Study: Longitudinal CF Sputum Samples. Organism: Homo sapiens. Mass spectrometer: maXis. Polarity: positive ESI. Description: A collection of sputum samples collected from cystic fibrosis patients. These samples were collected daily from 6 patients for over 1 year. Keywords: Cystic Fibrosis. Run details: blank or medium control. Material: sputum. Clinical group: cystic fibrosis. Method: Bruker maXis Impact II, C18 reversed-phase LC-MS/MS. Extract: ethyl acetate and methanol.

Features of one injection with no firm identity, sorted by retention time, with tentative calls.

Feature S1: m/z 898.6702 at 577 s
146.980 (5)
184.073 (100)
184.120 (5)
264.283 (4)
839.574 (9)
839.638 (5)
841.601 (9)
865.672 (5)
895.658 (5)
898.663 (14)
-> Ion formula probably C54H93NO7P+. A better scan would help confirm this.
Annotated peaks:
  m/z 841.601 C51H86O7P+ (C3H7N lost)
  m/z 898.663 C54H93NO7P+ (precursor)

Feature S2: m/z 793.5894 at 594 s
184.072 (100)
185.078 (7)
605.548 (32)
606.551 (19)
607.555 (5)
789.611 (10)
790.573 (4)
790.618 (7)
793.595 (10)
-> A weak lead: PC O-38:6, C46H82NO7P, [M+H]+. What was isolated is the M+1 isotope of that ion.

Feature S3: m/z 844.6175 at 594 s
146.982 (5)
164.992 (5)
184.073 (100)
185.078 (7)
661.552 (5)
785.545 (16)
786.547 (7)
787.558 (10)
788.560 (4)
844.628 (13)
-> Ion formula probably C48H88NNaO7P+.
Annotated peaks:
  m/z 146.982 C2H5NaO4P+
  m/z 164.992 C2H7NaO5P+
  m/z 785.545 C45H79NaO7P+ (C3H9N lost)
  m/z 787.558 C45H81NaO7P+ (C3H7N lost)

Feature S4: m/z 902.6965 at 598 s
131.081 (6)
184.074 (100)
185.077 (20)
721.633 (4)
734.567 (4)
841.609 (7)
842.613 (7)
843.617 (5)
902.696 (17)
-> Ion formula probably C54H97NO7P+.
Annotated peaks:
  m/z 843.617 C51H88O7P+ (C3H9N lost)
  m/z 902.696 C54H97NO7P+ (precursor)

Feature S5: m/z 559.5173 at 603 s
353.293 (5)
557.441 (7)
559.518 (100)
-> Ion formula probably C34H68N2NaO2+. This ion alone may not settle the call.

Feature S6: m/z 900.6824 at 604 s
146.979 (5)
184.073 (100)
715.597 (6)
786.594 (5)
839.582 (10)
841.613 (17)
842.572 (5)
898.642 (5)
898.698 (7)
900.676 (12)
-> A weak lead: PC O-46:8, C54H94NO7P, [M+H]+. A better scan would help confirm this.
Annotated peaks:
  m/z 841.613 C51H86O7P+ (C3H9N lost)
  m/z 900.676 C54H95NO7P+ (precursor)

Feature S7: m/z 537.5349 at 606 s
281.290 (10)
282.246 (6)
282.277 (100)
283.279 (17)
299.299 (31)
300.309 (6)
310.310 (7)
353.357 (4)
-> [M+H]+ of C34H68N2O2; a weak lead is N-[2-(hexadecanoylamino)ethyl]hexadecanamide, CCCCCCCCCCCCCCCC(=O)NCCNC(=O)CCCCCCCCCCCCCCC or something close to it. Class: Fatty Acyls. A better scan would help confirm this.
Candidates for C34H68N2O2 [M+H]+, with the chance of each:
  N-[2-(hexadecanoylamino)ethyl]hexadecanamide, CCCCCCCCCCCCCCCC(=O)NCCNC(=O)CCCCCCCCCCCCCCC (53%)
  something else (47%)
Annotated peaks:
  m/z 282.277 C18H36NO+
  m/z 310.310 C20H40NO+

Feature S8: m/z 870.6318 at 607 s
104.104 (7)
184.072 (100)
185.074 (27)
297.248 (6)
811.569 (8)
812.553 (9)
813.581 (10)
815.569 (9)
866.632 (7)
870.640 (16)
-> A weak lead: PC 44:7, C52H90NO8P, [M+H-H2O]+. A better scan would help confirm this.
Annotated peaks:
  m/z 812.553 C48H79NO7P+ (C4H10 lost)
  m/z 813.581 C49H82O7P+ (C3H7N lost)
  m/z 870.640 C52H89NO7P+ (precursor)

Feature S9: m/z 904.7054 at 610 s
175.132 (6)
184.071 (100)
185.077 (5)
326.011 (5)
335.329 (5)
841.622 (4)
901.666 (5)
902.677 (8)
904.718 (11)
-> C54H99NO7P+; most likely C54H98NO7P as [M+H]+. No structure assigned. Class: Glycerophospholipids.
Annotated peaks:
  m/z 175.132 C9H19O3+
  m/z 335.329 C23H43O+
  m/z 904.718 C54H99NO7P+ (precursor)

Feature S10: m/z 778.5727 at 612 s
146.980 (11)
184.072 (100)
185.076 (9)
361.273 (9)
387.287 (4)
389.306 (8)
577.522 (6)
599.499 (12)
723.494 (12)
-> C45H81NO7P+; most likely C45H80NO7P as [M+H]+. No structure assigned.
Annotated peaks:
  m/z 361.273 C23H37O3+
  m/z 387.287 C25H39O3+
  m/z 389.306 C25H41O3+
  m/z 577.522 C37H69O4+

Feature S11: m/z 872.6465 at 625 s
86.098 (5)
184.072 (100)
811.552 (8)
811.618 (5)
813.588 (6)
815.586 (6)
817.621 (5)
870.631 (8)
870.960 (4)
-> C52H91NO7P+; most likely C52H90NO7P as [M+H]+. No structure assigned. A better scan would help confirm this.
Annotated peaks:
  m/z 815.586 C49H84O7P+ (C3H7N lost)

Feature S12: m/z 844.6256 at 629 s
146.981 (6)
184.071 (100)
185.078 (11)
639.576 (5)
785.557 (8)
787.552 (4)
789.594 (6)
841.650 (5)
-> Ion formula probably C48H88NNaO7P+. A better scan would help confirm this.
Annotated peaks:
  m/z 146.981 C2H5NaO4P+
  m/z 185.078 C7H14NaO4+
  m/z 639.576 C38H81NaO3P+
  m/z 787.552 C45H81NaO7P+ (C3H7N lost)

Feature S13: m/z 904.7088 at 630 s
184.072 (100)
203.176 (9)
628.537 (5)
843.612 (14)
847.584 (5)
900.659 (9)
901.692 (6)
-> C54H99NO7P+; most likely C54H98NO7P as [M+H]+. No structure assigned.
Annotated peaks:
  m/z 628.537 C37H75NO4P+

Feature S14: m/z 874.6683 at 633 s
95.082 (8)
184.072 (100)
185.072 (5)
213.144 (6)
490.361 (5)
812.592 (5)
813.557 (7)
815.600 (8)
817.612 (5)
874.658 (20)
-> Probably PC O-44:7, C52H92NO7P, as [M+H]+. A better scan would help confirm this.
Annotated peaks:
  m/z 490.361 C26H53NO5P+
  m/z 812.592 C49H83NO6P+ (C3H10O lost)
  m/z 815.600 C49H84O7P+ (C3H9N lost)
  m/z 817.612 C49H86O7P+ (C3H7N lost)
  m/z 874.658 C52H93NO7P+ (precursor)

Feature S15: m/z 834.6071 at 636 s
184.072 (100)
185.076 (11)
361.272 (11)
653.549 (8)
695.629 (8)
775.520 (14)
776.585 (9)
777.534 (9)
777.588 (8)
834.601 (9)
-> C48H85NO8P+; most likely C48H84NO8P as [M+H]+. No structure assigned. A better scan would help confirm this.
Annotated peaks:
  m/z 361.272 C23H37O3+
  m/z 775.520 C45H76O8P+ (C3H9N lost)
  m/z 777.534 C45H78O8P+ (C3H7N lost)
  m/z 834.601 C48H85NO8P+ (precursor)

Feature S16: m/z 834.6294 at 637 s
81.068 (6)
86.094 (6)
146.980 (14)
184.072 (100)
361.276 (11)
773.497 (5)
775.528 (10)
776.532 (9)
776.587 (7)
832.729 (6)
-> C49H89NO7P+; most likely C49H88NO7P as [M+H]+. No structure assigned. A better scan would help confirm this.
Annotated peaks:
  m/z 776.587 C46H83NO6P+ (C3H6O lost)

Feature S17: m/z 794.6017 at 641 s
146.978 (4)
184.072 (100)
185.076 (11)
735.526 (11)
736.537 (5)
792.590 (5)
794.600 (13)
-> A weak lead: PC O-38:5, C46H84NO7P, [M+H]+. A better scan would help confirm this.
Annotated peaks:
  m/z 735.526 C43H76O7P+ (C3H9N lost)
  m/z 794.600 C46H85NO7P+ (precursor)

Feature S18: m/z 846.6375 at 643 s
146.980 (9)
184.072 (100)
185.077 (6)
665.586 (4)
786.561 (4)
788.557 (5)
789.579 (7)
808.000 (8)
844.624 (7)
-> A weak lead: PC O-42:7, C50H88NO7P, [M+H]+. A better scan would help confirm this.
Annotated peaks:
  m/z 788.557 C46H79NO7P+ (C4H10 lost)
  m/z 789.579 C47H82O7P+ (C3H7N lost)

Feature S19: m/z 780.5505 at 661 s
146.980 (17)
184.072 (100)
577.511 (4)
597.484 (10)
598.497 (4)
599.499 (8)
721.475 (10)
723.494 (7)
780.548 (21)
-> Ion formula probably C42H80NNaO8P+.
Annotated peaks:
  m/z 146.980 C2H5NaO4P+
  m/z 721.475 C39H71NaO8P+ (C3H9N lost)
  m/z 723.494 C39H73NaO8P+ (C3H7N lost)
  m/z 780.548 C42H80NNaO8P+ (precursor)

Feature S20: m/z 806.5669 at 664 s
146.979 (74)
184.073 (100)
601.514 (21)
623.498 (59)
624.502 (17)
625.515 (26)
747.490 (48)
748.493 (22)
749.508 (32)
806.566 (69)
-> Ion formula probably C44H82NNaO8P+.
Annotated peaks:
  m/z 747.490 C41H73NaO8P+ (C3H9N lost)
  m/z 749.508 C41H75NaO8P+ (C3H7N lost)
  m/z 806.566 C44H82NNaO8P+ (precursor)

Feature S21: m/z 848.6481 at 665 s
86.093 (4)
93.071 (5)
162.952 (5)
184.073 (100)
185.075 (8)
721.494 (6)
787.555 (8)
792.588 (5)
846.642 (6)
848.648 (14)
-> Ion formula probably C50H91NO7P+.
Annotated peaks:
  m/z 93.071 C7H9+
  m/z 792.588 C46H83NO7P+ (C4H8 lost)

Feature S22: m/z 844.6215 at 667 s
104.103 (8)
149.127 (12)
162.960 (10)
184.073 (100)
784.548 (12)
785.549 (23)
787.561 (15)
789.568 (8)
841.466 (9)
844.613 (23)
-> Ion formula probably C50H87NO7P+. A better scan would help confirm this.
Annotated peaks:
  m/z 785.549 C47H78O7P+ (C3H9N lost)
  m/z 787.561 C47H80O7P+ (C3H7N lost)
  m/z 844.613 C50H87NO7P+ (precursor)

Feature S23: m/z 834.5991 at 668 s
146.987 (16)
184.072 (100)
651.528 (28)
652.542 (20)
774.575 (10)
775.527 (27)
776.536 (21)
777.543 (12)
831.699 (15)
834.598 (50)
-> Probably PC 40:6, C48H84NO8P, as [M+H]+.
Annotated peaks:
  m/z 774.575 C46H81NO6P+ (C2H4O2 lost)
  m/z 775.527 C45H76O8P+ (C3H9N lost)
  m/z 777.543 C45H78O8P+ (C3H7N lost)
  m/z 834.598 C48H85NO8P+ (precursor)

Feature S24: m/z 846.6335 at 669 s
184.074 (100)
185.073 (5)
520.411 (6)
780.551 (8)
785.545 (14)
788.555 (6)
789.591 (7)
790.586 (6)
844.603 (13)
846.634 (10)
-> A weak lead: PC O-42:7, C50H88NO7P, [M+H]+.
Annotated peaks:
  m/z 788.555 C46H79NO7P+ (C4H10 lost)
  m/z 846.634 C50H89NO7P+ (precursor)

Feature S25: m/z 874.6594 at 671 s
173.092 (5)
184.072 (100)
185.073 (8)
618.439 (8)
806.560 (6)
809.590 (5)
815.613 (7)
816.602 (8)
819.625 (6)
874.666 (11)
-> A weak lead: PC O-44:7, C52H92NO7P, [M+H]+. A better scan would help confirm this.
Annotated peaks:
  m/z 819.625 C49H88O7P+ (C3H5N lost)
  m/z 874.666 C52H93NO7P+ (precursor)

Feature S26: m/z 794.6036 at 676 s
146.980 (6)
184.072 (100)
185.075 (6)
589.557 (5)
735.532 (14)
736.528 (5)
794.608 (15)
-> A weak lead: PC O-38:5, C46H84NO7P, [M+H]+. A better scan would help confirm this.
Annotated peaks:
  m/z 589.557 C39H73O3+
  m/z 735.532 C43H76O7P+ (C3H9N lost)
  m/z 736.528 C42H75NO7P+ (C4H10 lost)
  m/z 794.608 C46H85NO7P+ (precursor)

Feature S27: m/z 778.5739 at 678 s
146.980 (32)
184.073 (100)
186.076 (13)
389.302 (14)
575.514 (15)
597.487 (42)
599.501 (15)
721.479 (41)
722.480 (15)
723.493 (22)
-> Ion formula probably C45H81NO7P+.
Annotated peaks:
  m/z 389.302 C25H41O3+
  m/z 599.501 C39H67O4+ (C6H14NO3P lost)

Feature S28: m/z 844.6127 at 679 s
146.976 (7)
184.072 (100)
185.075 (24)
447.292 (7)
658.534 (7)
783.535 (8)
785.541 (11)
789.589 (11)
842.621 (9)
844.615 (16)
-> A weak lead: PC O-42:8, C50H86NO7P, [M+H]+. A better scan would help confirm this.
Annotated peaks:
  m/z 785.541 C47H78O7P+ (C3H9N lost)
  m/z 844.615 C50H87NO7P+ (precursor)

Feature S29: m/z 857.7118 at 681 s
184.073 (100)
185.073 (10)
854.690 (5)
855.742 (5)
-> A weak lead: PC O-42:2, C50H98NO7P, [M+H]+. What was isolated is the M+1 isotope of that ion.

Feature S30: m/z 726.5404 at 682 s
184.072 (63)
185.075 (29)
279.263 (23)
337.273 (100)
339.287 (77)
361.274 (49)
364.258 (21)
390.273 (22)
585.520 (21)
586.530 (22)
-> Ion formula probably C41H77NO7P+.
Annotated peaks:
  m/z 337.273 C21H37O3+
  m/z 339.287 C21H39O3+
  m/z 361.274 C23H37O3+
  m/z 364.258 C18H39NO4P+
  m/z 390.273 C20H41NO4P+
  m/z 585.520 C39H69O3+ (C2H8NO4P lost)
  m/z 586.530 C35H73NO3P+ (C6H4O4 lost)

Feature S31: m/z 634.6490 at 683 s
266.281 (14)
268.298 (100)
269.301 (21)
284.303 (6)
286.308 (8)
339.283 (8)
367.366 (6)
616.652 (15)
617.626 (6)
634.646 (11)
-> Ion formula probably C42H84NO2+.
Candidates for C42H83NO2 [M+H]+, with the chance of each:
  N-[(2S,3R)-3-hydroxyoctadecan-2-yl]tetracos-15-enamide, CCCCCCCCC=CCCCCCCCCCCCCCC(=O)NC(C)C(O)CCCCCCCCCCCCCCC (4%)
  N-[(E,2S,3R)-3-hydroxyoctadec-4-en-2-yl]tetracosanamide, CCCCCCCCCCCCCC=CC(O)C(C)NC(=O)CCCCCCCCCCCCCCCCCCCCCCC (4%)
  something else (92%)
Annotated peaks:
  m/z 268.298 C18H38N+
  m/z 286.308 C18H40NO+
  m/z 617.626 C42H81O2+ (NH3 lost)
  m/z 634.646 C42H84NO2+ (precursor)

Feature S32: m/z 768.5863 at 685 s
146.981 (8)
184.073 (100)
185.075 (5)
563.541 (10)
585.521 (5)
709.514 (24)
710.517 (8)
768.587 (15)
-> A weak lead: PC O-36:4, C44H82NO7P, [M+H]+. A better scan would help confirm this.
Annotated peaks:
  m/z 563.541 C37H71O3+
  m/z 585.521 C39H69O3+ (C5H14NO4P lost)
  m/z 709.514 C41H74O7P+ (C3H9N lost)
  m/z 768.587 C44H83NO7P+ (precursor)

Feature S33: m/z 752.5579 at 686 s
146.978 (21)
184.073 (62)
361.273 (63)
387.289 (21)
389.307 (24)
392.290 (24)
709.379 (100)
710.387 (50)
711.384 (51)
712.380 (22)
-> Composition C43H79NO7P+; not identified further.

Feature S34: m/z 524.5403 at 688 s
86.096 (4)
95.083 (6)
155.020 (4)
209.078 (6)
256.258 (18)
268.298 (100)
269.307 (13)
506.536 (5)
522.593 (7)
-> Composition C34H70NO2+; not identified further. A better scan would help confirm this.
Annotated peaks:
  m/z 86.096 C5H12N+
  m/z 268.298 C18H38N+
